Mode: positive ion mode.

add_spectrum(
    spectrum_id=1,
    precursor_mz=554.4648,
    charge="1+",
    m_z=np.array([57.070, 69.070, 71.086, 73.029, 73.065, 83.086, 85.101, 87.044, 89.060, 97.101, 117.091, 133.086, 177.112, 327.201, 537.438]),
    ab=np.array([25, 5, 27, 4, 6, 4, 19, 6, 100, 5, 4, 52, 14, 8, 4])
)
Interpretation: Tentatively CCCCCCCCCCCCCCCOCCOCCOCCOCCOCCOCCOCCO or a related isomer (C29H60O8, [M+NH4]+). RT 5.3 min.
Fragment ions: 57.070 C4H9+; 69.070 C5H9+; 71.086 C5H11+; 73.029 C3H5O2+; 73.065 C4H9O+; 83.086 C6H11+; 85.101 C6H13+; 87.044 C4H7O2+; 97.101 C7H13+; 117.091 C6H13O2+; 327.201 C14H31O8+; 537.438 C29H61O8+ loss of NH3
Candidates for C29H60O8 [M+NH4]+, with the chance of each: CCCCCCCCCCCCCCCOCCOCCOCCOCCOCCOCCOCCO, p=64%; other, p=36%

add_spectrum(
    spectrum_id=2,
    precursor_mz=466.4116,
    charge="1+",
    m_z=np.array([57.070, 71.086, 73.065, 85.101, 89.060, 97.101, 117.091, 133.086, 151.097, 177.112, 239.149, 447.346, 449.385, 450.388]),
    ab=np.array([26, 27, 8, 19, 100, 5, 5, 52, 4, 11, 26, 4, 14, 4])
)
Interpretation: Tentatively CCCCCCCCCCCCCCCOCCOCCOCCOCCOCCO or a related isomer (C25H52O6, [M+NH4]+). RT 5.3 min.
Fragment ions: 57.070 C4H9+; 71.086 C5H11+; 73.065 C4H9O+; 85.101 C6H13+; 97.101 C7H13+; 117.091 C6H13O2+; 151.097 C6H15O4+; 239.149 C10H23O6+; 449.385 C25H53O6+ loss of NH3
Candidates for C25H52O6 [M+NH4]+, with the chance of each: CCCCCCCCCCCCCCCOCCOCCOCCOCCOCCO, p=55%; other, p=45%

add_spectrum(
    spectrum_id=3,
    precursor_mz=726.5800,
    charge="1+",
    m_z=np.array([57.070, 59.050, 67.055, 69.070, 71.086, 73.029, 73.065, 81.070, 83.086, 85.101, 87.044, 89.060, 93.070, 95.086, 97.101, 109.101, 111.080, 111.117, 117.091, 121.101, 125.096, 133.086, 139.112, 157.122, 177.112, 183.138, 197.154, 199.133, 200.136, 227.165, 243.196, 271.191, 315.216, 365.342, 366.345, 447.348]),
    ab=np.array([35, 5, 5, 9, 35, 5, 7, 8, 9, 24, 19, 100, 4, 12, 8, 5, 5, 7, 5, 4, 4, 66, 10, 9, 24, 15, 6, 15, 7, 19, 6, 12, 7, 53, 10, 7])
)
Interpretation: By mass alone: 111.117 C8H15+, 109.101 C8H13+, 97.101 C7H13+, 95.086 C7H11+, 89.060 C4H9O2+, 87.044 C4H7O2+, 85.101 C6H13+, 83.086 C6H11+, 81.070 C6H9+, 73.065 C4H9O+, 73.029 C3H5O2+, 71.086 C5H11+, 69.070 C5H9+, 67.055 C5H7+, 59.050 C3H7O+, 57.070 C4H9+. Commonly read as 89.060 (polyethylene glycol unit), though other structures fit. RT 5.3 min.

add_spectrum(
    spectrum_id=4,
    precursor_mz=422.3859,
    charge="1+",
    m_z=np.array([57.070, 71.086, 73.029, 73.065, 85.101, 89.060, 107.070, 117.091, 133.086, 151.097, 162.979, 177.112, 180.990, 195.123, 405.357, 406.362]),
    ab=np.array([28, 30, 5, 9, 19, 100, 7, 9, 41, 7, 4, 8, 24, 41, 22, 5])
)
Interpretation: Tentatively 2-[2-[2-(2-pentadecoxyethoxy)ethoxy]ethoxy]ethanol, CCCCCCCCCCCCCCCOCCOCCOCCOCCO or a related isomer (C23H48O5, [M+NH4]+). RT 5.4 min.
Fragment ions: 57.070 C4H9+; 71.086 C5H11+; 73.029 C3H5O2+; 73.065 C4H9O+; 85.101 C6H13+; 107.070 C4H11O3+; 117.091 C6H13O2+; 151.097 C6H15O4+; 195.123 C8H19O5+; 405.357 C23H49O5+ loss of NH3
Candidates for C23H48O5 [M+NH4]+, with the chance of each: 2-[2-[2-(2-pentadecoxyethoxy)ethoxy]ethoxy]ethanol, CCCCCCCCCCCCCCCOCCOCCOCCOCCO, p=69%; other, p=31%

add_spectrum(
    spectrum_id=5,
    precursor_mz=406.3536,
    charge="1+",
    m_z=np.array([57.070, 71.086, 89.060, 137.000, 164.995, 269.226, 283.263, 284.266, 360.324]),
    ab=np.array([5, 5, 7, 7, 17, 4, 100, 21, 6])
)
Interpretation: Likely formula C22H44O5 ([M+NH4]+, ion C22H48NO5+). Some main peaks are unassigned, so the spectrum may be mixed. RT 5.3 min.

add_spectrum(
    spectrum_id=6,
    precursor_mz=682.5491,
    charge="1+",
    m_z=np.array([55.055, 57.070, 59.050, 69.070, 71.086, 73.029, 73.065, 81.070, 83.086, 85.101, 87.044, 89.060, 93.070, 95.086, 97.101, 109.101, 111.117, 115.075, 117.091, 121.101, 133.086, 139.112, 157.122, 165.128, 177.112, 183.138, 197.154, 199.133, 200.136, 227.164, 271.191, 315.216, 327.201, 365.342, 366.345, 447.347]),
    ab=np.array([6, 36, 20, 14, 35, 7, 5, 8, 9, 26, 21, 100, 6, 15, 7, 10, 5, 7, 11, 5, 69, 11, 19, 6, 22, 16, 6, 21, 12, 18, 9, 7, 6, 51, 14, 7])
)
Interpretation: Ion formula probably C36H76NO10+. RT 5.4 min.
Fragment ions: 55.055 C4H7+; 57.070 C4H9+; 59.050 C3H7O+; 69.070 C5H9+; 71.086 C5H11+; 73.029 C3H5O2+; 73.065 C4H9O+; 81.070 C6H9+; 83.086 C6H11+; 85.101 C6H13+; 87.044 C4H7O2+; 93.070 C7H9+; 95.086 C7H11+; 97.101 C7H13+; 109.101 C8H13+; 111.117 C8H15+; 115.075 C6H11O2+; 117.091 C6H13O2+; 121.101 C9H13+; 139.112 C9H15O+; 157.122 C9H17O2+; 165.128 C11H17O+; 183.138 C11H19O2+; 197.154 C12H21O2+; 199.133 C11H19O3+; 227.164 C13H23O3+; 271.191 C15H27O4+; 315.216 C17H31O5+; 327.201 C14H31O8+; 365.342 C24H45O2+
Candidates for C36H72O10 [M+NH4]+, with the chance of each: CCCCCCCCC=CCCCCCCCCOCCOCCOCCOCCOCCOCCOCCOCCOCCO, p=10%; other, p=90%

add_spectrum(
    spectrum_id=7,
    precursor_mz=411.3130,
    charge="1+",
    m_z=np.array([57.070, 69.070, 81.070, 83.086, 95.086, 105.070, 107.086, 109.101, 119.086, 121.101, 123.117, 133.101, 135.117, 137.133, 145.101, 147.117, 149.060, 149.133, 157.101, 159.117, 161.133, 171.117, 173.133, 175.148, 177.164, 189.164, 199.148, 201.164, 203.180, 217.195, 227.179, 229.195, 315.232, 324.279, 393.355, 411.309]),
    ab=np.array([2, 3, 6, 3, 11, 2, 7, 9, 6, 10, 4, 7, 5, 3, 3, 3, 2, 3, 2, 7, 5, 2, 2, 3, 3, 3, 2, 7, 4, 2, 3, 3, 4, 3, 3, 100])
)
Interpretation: Ion formula probably C24H43O5+. This scan alone may not settle the call. RT 5.3 min.
Fragment ions: 57.070 C4H9+; 69.070 C5H9+; 81.070 C6H9+; 83.086 C6H11+; 95.086 C7H11+; 105.070 C8H9+; 107.086 C8H11+; 109.101 C8H13+; 119.086 C9H11+; 121.101 C9H13+; 123.117 C9H15+; 133.101 C10H13+; 135.117 C10H15+; 137.133 C10H17+; 145.101 C11H13+; 147.117 C11H15+; 149.060 C9H9O2+; 149.133 C11H17+; 157.101 C12H13+; 159.117 C12H15+; 161.133 C12H17+; 171.117 C13H15+; 173.133 C13H17+; 175.148 C13H19+; 177.164 C13H21+; 189.164 C14H21+; 199.148 C15H19+; 201.164 C15H21+; 203.180 C15H23+; 217.195 C16H25+ loss of C8H18O5; 315.232 C21H31O2+ loss of C3H12O3; 411.309 precursor
Candidates for C24H42O5 [M+H]+, with the chance of each: CC(CCC(=O)O)C1CCCC2C(O)CC3CC(O)CCC3(C)C2CCC1(C)O, p=10%; CC(C(=O)O)C1CCC(C)(CCC2(C)C(C)CCC3C(C)(C)CCCC32O)OO1, p=8%; other, p=82%

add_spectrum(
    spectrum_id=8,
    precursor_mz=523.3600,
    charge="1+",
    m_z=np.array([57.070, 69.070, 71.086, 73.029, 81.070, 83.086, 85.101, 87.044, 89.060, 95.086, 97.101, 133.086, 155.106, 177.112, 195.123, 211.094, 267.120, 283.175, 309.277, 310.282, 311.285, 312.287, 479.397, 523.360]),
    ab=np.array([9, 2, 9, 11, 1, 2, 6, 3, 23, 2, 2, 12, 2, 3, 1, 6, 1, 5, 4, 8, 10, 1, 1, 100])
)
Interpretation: Ion formula probably C28H52NaO7+. RT 5.4 min.
Fragment ions: 57.070 C4H9+; 69.070 C5H9+; 71.086 C5H11+; 73.029 C3H5O2+; 81.070 C6H9+; 83.086 C6H11+; 85.101 C6H13+; 87.044 C4H7O2+; 95.086 C7H11+; 97.101 C7H13+; 155.106 C9H15O2+; 195.123 C8H19O5+; 211.094 C9H16NaO4+; 267.120 C12H20NaO5+; 283.175 C12H27O7+; 523.360 precursor

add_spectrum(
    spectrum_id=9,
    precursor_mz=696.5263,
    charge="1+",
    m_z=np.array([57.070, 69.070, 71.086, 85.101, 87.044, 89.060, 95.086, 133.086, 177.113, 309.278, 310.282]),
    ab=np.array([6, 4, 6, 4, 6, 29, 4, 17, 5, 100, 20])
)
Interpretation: Tentatively CCCCCCCCC=CCCCCCCCC(=O)OCCOCCOCCOCCOCCOCCOCCOCCOCCO or a related isomer (C36H70O11, [M+NH4]+). RT 5.3 min.
Fragment ions: 57.070 C4H9+; 69.070 C5H9+; 71.086 C5H11+; 85.101 C6H13+; 87.044 C4H7O2+; 89.060 C4H9O2+; 95.086 C7H11+; 133.086 C6H13O3+; 177.113 C8H17O4+; 309.278 C20H37O2+
Candidates for C36H70O11 [M+NH4]+, with the chance of each: CCCCCCCCC=CCCCCCCCC(=O)OCCOCCOCCOCCOCCOCCOCCOCCOCCO, p=65%; other, p=35%

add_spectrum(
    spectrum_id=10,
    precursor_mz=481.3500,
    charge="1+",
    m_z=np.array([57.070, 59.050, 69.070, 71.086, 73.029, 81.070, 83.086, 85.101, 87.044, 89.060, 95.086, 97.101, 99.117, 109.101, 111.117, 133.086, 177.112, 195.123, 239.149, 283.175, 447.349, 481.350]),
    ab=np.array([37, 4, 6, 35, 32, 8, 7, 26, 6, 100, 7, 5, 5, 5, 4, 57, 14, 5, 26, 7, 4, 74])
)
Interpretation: Likely formula C26H50O6 ([M+Na]+, ion C26H50NaO6+). This ion alone may not settle the call. RT 5.4 min.
Fragment ions: 57.070 C4H9+; 59.050 C3H7O+; 69.070 C5H9+; 71.086 C5H11+; 73.029 C3H5O2+; 81.070 C6H9+; 83.086 C6H11+; 85.101 C6H13+; 87.044 C4H7O2+; 95.086 C7H11+; 97.101 C7H13+; 99.117 C7H15+; 109.101 C8H13+; 111.117 C8H15+; 195.123 C8H19O5+; 239.149 C10H23O6+; 481.350 precursor

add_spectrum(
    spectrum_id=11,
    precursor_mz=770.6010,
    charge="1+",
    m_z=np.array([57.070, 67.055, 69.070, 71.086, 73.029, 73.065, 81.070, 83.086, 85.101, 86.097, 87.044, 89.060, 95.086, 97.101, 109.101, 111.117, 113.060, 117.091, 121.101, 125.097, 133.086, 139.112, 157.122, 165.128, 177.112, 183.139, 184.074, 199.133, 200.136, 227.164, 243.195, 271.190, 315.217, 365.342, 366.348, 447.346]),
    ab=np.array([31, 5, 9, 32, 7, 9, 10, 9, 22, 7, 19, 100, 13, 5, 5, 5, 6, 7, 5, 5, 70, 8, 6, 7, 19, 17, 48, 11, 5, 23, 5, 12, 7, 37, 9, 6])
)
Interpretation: By mass alone: 121.101 C9H13+, 111.117 C8H15+, 109.101 C8H13+, 97.101 C7H13+, 95.086 C7H11+, 89.060 C4H9O2+, 87.044 C4H7O2+, 86.097 C5H12N+, 85.101 C6H13+, 83.086 C6H11+, 81.070 C6H9+, 73.065 C4H9O+, 73.029 C3H5O2+, 71.086 C5H11+, 69.070 C5H9+, 67.055 C5H7+, 57.070 C4H9+. Commonly read as 89.060 (polyethylene glycol unit), though other structures fit. RT 5.3 min.

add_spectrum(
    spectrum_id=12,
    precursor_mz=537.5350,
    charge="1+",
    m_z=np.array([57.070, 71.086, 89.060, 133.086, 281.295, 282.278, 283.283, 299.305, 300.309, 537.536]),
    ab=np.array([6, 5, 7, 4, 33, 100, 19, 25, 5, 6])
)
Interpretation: Tentatively N-[2-(hexadecanoylamino)ethyl]hexadecanamide, CCCCCCCCCCCCCCCC(=O)NCCNC(=O)CCCCCCCCCCCCCCC or a related isomer (C34H68N2O2, [M+H]+). RT 5.4 min.
Fragment ions: 57.070 C4H9+; 71.086 C5H11+; 281.295 C18H37N2+; 282.278 C18H36NO+; 299.305 C18H39N2O+; 537.536 precursor
Candidates for C34H68N2O2 [M+H]+, with the chance of each: N-[2-(hexadecanoylamino)ethyl]hexadecanamide, CCCCCCCCCCCCCCCC(=O)NCCNC(=O)CCCCCCCCCCCCCCC, p=67%; other, p=33%

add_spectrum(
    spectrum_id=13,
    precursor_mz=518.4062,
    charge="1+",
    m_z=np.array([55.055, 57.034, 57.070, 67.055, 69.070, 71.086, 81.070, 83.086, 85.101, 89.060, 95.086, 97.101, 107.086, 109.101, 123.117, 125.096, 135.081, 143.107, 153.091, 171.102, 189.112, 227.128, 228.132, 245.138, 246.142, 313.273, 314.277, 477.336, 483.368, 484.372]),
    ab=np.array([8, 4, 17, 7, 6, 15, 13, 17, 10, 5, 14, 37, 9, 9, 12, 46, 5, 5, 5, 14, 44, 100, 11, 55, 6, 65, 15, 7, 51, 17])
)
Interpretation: Ion formula probably C28H56NO7+. RT 5.3 min.
Fragment ions: 55.055 C4H7+; 57.034 C3H5O+; 57.070 C4H9+; 67.055 C5H7+; 69.070 C5H9+; 71.086 C5H11+; 81.070 C6H9+; 83.086 C6H11+; 85.101 C6H13+; 95.086 C7H11+; 97.101 C7H13+; 107.086 C8H11+; 109.101 C8H13+; 123.117 C9H15+; 125.096 C8H13O+; 135.081 C9H11O+; 143.107 C8H15O2+; 153.091 C9H13O2+; 171.102 C9H15O3+; 189.112 C9H17O4+; 227.128 C12H19O4+; 245.138 C12H21O5+; 313.273 C19H37O3+; 483.368 C28H51O6+ loss of H2O + NH3

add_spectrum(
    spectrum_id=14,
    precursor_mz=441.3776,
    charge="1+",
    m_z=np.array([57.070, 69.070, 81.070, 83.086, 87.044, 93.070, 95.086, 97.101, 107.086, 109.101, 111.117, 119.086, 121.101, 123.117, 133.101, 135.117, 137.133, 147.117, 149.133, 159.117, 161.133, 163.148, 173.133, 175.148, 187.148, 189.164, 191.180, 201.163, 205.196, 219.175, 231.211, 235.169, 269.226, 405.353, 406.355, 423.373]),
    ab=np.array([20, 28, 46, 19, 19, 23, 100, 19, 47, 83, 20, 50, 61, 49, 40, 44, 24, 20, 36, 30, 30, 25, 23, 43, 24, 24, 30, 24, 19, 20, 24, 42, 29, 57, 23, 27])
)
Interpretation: Formula candidates: C27H53O2S+ (92% of fragment height). By mass alone: 173.133 C13H17+, 163.148 C12H19+, 161.133 C12H17+, 159.117 C12H15+, 149.133 C11H17+, 147.117 C11H15+, 137.133 C10H17+, 135.117 C10H15+, 133.101 C10H13+, 123.117 C9H15+, 121.101 C9H13+, 119.086 C9H11+, 111.117 C8H15+, 109.101 C8H13+, 107.086 C8H11+, 97.101 C7H13+, 95.086 C7H11+, 93.070 C7H9+, 87.044 C4H7O2+, 83.086 C6H11+, 81.070 C6H9+, 69.070 C5H9+, 57.070 C4H9+. RT 5.3 min.

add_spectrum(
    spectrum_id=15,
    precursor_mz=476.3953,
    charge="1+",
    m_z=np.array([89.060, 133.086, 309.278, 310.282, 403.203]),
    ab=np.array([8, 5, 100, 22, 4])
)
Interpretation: Composition C26H54NO6+; not identified further. Some main peaks are unassigned, so the spectrum may be mixed. RT 5.4 min.

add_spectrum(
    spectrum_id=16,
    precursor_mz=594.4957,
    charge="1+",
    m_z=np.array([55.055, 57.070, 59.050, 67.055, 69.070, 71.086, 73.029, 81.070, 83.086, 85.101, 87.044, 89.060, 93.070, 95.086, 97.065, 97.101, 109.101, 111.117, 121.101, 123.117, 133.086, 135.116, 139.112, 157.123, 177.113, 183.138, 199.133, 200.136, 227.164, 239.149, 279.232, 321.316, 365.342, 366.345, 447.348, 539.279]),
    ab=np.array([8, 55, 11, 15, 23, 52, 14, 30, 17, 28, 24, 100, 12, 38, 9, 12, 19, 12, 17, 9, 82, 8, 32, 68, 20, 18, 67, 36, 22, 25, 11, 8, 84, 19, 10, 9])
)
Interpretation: Formula candidates: C32H68NO8+ (84% of fragment height). By mass alone: 123.117 C9H15+, 121.101 C9H13+, 111.117 C8H15+, 109.101 C8H13+, 97.101 C7H13+, 95.086 C7H11+, 93.070 C7H9+, 89.060 C4H9O2+, 87.044 C4H7O2+, 85.101 C6H13+, 83.086 C6H11+, 81.070 C6H9+, 73.029 C3H5O2+, 71.086 C5H11+, 69.070 C5H9+, 67.055 C5H7+, 59.050 C3H7O+, 57.070 C4H9+, 55.055 C4H7+. Commonly read as 89.060 (polyethylene glycol unit), though other structures fit. RT 5.4 min.

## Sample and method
Species: Homo sapiens
Instrument: Q Exactive
Method: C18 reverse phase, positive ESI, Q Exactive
Extract: ethanol-water (9:1)
Time: day 4
Accession: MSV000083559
